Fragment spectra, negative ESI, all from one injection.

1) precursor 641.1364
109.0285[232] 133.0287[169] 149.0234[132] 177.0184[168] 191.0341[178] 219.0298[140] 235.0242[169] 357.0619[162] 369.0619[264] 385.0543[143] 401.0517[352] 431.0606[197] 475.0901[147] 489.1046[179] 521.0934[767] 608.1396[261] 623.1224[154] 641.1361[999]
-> Tentative composition C27H29O18-. CE 27.5.

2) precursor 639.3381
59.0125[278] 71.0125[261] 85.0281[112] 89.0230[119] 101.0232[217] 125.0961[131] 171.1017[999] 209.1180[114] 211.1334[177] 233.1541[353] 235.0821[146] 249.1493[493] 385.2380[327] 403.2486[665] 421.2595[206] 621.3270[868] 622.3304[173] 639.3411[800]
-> Tentative composition C33H51O12-. CE 27.5.

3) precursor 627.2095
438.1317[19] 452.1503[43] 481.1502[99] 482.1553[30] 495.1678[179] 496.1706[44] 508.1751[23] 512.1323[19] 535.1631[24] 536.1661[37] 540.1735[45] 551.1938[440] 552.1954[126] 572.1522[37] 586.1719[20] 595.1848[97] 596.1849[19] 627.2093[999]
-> Mass differences fit CH4O to 595.1848, C5H8O4 to 495.1678. Formula: undetermined. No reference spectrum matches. CE 27.5.

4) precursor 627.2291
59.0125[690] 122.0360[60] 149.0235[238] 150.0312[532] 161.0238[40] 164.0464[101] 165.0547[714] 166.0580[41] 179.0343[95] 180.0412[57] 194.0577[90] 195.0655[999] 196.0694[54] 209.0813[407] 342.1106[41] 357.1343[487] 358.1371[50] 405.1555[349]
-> Small ions: 164.0464 C7H6N3O2-, 150.0312 C6H4N3O2-, 122.0360 C5H4N3O-. Formula: undetermined. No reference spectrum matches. CE 27.5.

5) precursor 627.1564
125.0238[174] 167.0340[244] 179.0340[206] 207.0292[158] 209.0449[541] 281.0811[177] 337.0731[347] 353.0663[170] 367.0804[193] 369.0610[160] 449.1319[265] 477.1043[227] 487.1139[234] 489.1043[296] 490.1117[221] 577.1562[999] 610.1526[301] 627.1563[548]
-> Tentative composition C27H31O17-. CE 27.5.

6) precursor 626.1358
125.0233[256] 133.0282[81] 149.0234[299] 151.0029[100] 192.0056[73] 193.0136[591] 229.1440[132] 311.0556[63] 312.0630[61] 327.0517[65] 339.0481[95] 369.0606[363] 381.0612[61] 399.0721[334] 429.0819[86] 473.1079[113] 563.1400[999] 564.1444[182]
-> Formula candidates: C34H23F3N3O4S- 0.34. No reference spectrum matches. CE 27.5.

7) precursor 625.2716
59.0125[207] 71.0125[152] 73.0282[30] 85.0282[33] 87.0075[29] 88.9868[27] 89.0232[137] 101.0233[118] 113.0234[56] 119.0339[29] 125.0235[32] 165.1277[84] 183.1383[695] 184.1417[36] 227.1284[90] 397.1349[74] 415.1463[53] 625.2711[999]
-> Formula candidates: C28H41N4O12- 0.20. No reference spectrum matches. CE 27.5.

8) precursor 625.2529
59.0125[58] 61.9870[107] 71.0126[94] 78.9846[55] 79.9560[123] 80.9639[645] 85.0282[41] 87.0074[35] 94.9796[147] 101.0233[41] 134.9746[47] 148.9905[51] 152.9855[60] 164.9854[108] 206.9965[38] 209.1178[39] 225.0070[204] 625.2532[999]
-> Tentative composition C27H45O14S-. CE 27.5.

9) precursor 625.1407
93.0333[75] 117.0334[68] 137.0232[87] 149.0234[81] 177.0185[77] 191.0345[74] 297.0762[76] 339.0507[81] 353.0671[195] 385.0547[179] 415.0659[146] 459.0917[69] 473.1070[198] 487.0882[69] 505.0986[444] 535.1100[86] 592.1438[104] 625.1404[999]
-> Tentatively O=c1cc(-c2cc(O)c(O)c(O)c2)oc2c(C3OC(CO)C(O)C(O)C3O)c(O)c(C3OC(CO)C(O)C(O)C3O)c(O)c12 or a related isomer (C27H30O17, [M-H]-). CE 27.5.

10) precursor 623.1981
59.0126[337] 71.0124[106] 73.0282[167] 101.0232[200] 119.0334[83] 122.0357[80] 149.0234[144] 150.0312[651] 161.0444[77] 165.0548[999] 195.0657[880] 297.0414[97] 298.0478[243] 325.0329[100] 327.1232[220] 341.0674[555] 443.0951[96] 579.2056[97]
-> Small ions: 150.0312 C6H4N3O2-. Formula: undetermined. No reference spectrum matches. CE 27.5.

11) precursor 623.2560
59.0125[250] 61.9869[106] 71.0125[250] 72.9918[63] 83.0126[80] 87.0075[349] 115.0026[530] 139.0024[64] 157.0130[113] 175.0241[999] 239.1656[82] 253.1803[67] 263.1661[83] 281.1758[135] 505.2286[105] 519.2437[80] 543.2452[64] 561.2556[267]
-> Formula candidates: C28H39N4O12- 0.15. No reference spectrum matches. CE 27.5.

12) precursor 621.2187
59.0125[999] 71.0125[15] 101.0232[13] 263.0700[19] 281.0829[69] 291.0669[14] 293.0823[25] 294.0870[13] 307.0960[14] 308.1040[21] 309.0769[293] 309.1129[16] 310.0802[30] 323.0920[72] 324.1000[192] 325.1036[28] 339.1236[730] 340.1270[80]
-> The ion is C30H37O14-. CE 27.5.
Peak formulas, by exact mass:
m/z 281.0829 C17H13O4-
m/z 309.0769 C18H13O5-
m/z 324.1000 C19H16O5-•
m/z 339.1236 C20H19O5-

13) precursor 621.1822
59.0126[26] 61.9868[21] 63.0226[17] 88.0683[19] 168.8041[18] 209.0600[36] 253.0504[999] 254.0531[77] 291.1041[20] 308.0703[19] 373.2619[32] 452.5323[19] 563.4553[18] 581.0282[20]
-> Tentative composition C29H33O15-. CE 27.5.
Peak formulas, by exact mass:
m/z 253.0504 C15H9O4-

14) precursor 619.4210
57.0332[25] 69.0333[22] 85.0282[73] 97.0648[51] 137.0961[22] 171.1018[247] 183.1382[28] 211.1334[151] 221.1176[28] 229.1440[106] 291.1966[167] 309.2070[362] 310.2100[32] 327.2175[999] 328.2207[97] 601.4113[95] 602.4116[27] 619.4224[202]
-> Tentative composition C36H59O8-. CE 27.5.
Peak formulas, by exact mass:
m/z 229.1440 C12H21O4-
m/z 291.1966 C18H27O3-
m/z 309.2070 C18H29O4-
m/z 327.2175 C18H31O5-
m/z 601.4113 C36H57O7-
m/z 619.4224 C36H59O8- (precursor)

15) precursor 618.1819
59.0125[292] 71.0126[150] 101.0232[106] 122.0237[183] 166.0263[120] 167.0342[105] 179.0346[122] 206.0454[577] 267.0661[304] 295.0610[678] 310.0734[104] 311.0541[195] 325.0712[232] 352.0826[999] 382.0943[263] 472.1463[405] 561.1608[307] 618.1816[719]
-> Small ions: 166.0263 C6H4N3O3-. Formula: undetermined. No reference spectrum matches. CE 27.5.

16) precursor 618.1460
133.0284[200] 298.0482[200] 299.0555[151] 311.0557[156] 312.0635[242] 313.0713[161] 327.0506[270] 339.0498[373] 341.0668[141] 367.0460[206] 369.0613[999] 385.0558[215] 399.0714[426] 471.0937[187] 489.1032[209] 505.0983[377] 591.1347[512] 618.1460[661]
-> C28H28NO15-; most likely C28H29NO15 as [M-H]-. No structure assigned. CE 27.5.

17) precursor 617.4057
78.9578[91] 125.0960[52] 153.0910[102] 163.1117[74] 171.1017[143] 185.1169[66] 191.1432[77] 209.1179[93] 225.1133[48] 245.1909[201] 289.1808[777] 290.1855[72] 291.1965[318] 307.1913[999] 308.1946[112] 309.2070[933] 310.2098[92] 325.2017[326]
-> Tentative composition C36H57O8-. CE 27.5.
Peak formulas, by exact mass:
m/z 209.1179 C12H17O3-
m/z 225.1133 C12H17O4-
m/z 245.1909 C17H25O-
m/z 289.1808 C18H25O3-
m/z 291.1965 C18H27O3-
m/z 307.1913 C18H27O4-
m/z 309.2070 C18H29O4-

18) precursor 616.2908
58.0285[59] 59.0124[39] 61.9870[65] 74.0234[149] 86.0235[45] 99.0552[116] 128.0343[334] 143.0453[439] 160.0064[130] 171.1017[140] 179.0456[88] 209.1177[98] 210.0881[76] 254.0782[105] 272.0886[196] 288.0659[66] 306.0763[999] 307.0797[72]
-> Tentative composition C28H46N3O10S-. CE 27.5.
Peak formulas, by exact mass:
m/z 179.0456 C8H7N2O3-
m/z 210.0881 C9H12N3O3-
m/z 254.0782 C10H12N3O5-
m/z 272.0886 C10H14N3O6-
m/z 288.0659 C10H14N3O5S-
m/z 306.0763 C10H16N3O6S-

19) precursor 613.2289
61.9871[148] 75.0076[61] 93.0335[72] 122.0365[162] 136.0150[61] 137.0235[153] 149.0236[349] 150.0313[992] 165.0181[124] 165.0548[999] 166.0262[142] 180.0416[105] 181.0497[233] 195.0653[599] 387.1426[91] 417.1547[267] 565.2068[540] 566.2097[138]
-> Small ions: 166.0262 C6H4N3O3-, 150.0313 C6H4N3O2-, 122.0365 C5H4N3O-. Formula: undetermined. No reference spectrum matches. CE 27.5.

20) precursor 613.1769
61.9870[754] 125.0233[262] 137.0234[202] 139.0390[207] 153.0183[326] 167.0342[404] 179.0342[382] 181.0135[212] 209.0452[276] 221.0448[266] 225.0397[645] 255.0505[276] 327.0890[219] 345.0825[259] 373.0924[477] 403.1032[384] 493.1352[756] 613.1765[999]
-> Formula: undetermined. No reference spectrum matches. CE 27.5.

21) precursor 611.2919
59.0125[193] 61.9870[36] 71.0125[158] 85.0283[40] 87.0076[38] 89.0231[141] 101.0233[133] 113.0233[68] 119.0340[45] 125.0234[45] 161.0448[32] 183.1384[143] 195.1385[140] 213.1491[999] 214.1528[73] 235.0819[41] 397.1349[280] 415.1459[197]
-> Tentative composition C27H47O15-. CE 27.5.
Peak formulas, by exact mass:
m/z 195.1385 C12H19O2-
m/z 213.1491 C12H21O3-
m/z 235.0819 C9H15O7-
m/z 397.1349 C15H25O12-
m/z 415.1459 C15H27O13-

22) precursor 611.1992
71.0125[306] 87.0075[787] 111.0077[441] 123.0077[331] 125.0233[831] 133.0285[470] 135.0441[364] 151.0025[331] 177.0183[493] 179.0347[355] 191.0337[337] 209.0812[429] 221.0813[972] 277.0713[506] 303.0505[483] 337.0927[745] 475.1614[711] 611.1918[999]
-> Formula candidates: C29H31N4O11- 0.10. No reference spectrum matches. CE 27.5.

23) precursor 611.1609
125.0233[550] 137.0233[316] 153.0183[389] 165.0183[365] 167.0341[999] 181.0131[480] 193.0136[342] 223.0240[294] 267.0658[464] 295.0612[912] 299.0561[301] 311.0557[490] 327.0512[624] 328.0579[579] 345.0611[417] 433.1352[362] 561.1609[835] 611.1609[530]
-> Tentative composition C27H31O16-. CE 27.5.

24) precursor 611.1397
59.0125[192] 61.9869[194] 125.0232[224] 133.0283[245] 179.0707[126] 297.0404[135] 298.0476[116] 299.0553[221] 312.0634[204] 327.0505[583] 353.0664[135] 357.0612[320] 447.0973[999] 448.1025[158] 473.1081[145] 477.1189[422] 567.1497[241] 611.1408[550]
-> Tentative composition C30H27O14-. CE 27.5.

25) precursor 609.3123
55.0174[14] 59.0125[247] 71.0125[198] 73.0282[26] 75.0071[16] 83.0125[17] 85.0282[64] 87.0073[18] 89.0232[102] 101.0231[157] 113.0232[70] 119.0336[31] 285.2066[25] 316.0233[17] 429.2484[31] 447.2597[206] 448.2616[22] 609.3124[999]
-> Mass differences fit C6H10O5 to 447.2597, C12H20O10 to 285.2066. Formula: undetermined. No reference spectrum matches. CE 27.5.

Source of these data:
Species named by the depositors: Passiflora edulis
Mass spectrometer: Q Exactive
Data set: Reference metabolome of Passiflora edulis, several tissues, redundant spectra removed
